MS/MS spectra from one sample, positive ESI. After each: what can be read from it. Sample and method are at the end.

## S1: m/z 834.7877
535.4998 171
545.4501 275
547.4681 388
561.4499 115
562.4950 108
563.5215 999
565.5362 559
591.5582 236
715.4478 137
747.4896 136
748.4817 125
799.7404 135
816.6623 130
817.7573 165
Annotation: Ion formula probably C53H104NO5+. This scan alone may not settle the call. RT 9.9 min.

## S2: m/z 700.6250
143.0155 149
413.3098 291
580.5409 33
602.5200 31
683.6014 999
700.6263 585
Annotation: [M+NH4]+ of C42H82O4S; a weak lead is octadecyl 3-(3-octadecoxy-3-oxopropyl)sulfanylpropanoate, CCCCCCCCCCCCCCCCCCOC(=O)CCSCCC(=O)OCCCCCCCCCCCCCCCCCC or something close to it. RT 9.9 min.
Ranked candidates for C42H82O4S [M+NH4]+: 0.52 octadecyl 3-(3-octadecoxy-3-oxopropyl)sulfanylpropanoate, CCCCCCCCCCCCCCCCCCOC(=O)CCSCCC(=O)OCCCCCCCCCCCCCCCCCC; 0.11 CC(C)CCCCCCCCCCCCCCCOC(=O)CCSCCC(=O)OCCCCCCCCCCCCCCCC(C)C; 0.37 other
Peak formulas, by exact mass: 700.6263 C42H86NO4S+ (precursor); 683.6014 C42H83O4S+; 143.0155 C6H7O2S+

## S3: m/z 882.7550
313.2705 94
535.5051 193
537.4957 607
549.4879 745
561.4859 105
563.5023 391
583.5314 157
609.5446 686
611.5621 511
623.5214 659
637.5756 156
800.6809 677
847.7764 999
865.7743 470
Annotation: Ion formula probably C56H100NO6+. RT 10.1 min.
Peak formulas, by exact mass: 637.5756 C40H77O5+; 623.5214 C38H71O6+; 611.5621 C38H75O5+; 609.5446 C38H73O5+; 583.5314 C36H71O5+; 563.5023 C36H67O4+; 561.4859 C36H65O4+; 549.4879 C35H65O4+; 535.5051 C35H67O3+

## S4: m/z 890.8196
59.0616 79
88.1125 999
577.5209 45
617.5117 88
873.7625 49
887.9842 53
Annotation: Ion formula probably C56H108NO6+. Class: Glycerolipids. RT 10.1 min.
Peak formulas, by exact mass: 577.5209 C37H69O4+

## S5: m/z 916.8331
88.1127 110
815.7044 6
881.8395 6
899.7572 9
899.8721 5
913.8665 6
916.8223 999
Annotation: Ion formula probably C58H110NO6+. RT 10.2 min.

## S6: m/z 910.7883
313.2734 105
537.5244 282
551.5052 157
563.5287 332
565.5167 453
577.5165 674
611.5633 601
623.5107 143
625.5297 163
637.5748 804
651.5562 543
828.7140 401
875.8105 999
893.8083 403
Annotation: Ion formula probably C58H104NO6+. Class: Glycerolipids. RT 10.3 min.
Peak formulas, by exact mass: 651.5562 C40H75O6+; 637.5748 C40H77O5+; 623.5107 C37H69NO6+•; 577.5165 C37H69O4+; 565.5167 C36H69O4+; 537.5244 C35H69O3+; 313.2734 C19H37O3+

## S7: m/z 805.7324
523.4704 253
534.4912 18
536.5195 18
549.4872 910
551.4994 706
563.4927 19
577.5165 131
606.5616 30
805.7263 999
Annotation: Ion formula probably C51H97O6+. RT 10.3 min.
Peak formulas, by exact mass: 805.7263 C51H97O6+ (precursor); 577.5165 C37H69O4+; 549.4872 C35H65O4+; 523.4704 C33H63O4+

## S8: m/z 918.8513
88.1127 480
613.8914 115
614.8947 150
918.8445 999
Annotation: Ion formula probably C58H112NO6+. RT 10.3 min.

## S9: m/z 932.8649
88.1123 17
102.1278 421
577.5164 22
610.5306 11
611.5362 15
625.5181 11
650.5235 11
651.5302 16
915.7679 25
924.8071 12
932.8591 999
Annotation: Ion formula probably C59H114NO6+. This scan alone may not settle the call. RT 10.4 min.
Peak formulas, by exact mass: 932.8591 C59H114NO6+ (precursor); 577.5164 C37H69O4+

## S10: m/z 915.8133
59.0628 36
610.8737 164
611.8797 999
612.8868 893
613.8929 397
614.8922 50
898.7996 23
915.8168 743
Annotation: Ion formula probably C57H107N2O6+. This ion alone may not settle the call. Some main peaks are unassigned, so the spectrum may be mixed. RT 10.4 min.

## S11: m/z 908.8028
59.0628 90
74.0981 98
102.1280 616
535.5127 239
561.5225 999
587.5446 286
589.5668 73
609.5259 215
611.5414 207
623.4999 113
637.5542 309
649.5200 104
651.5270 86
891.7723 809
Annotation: Ion formula probably C59H106NO5+. RT 10.5 min.
Peak formulas, by exact mass: 637.5542 C43H73O3+; 623.4999 C41H67O4+; 611.5414 C41H71O3+; 609.5259 C41H69O3+; 561.5225 C37H69O3+; 535.5127 C38H65N+•

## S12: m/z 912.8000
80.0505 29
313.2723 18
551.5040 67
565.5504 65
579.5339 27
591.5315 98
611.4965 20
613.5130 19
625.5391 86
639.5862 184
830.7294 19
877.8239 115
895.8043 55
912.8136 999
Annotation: Ion formula probably C58H106NO6+. RT 10.5 min.

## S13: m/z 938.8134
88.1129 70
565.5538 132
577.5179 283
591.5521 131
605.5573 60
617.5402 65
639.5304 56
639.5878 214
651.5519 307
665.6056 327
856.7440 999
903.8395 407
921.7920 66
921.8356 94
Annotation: Ion formula probably C60H108NO6+. RT 10.5 min.

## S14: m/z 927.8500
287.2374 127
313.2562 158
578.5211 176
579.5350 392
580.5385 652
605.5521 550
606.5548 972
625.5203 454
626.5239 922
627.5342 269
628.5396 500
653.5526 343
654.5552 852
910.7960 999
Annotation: Ion formula probably C59H111N2O5+. This ion alone may not settle the call. RT 10.6 min.
Peak formulas, by exact mass: 654.5552 C43H74O4+•; 628.5396 C41H72O4+•; 627.5342 C41H71O4+; 626.5239 C41H70O4+•; 605.5521 C39H73O4+; 579.5350 C37H71O4+; 287.2374 C20H31O+

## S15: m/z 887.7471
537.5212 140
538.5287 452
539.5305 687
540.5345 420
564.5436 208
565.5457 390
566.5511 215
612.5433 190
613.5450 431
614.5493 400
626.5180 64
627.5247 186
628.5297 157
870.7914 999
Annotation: Composition C57H100NaO5+; not identified further. This ion alone may not settle the call. RT 10.7 min.

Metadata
Organism: Mus musculus
Sample: method: QTOF positive mode; material: macrophages; treatment: adipocyte conditioned medium, palmitate + oleate; genotype: RAGE knockout
Dataset: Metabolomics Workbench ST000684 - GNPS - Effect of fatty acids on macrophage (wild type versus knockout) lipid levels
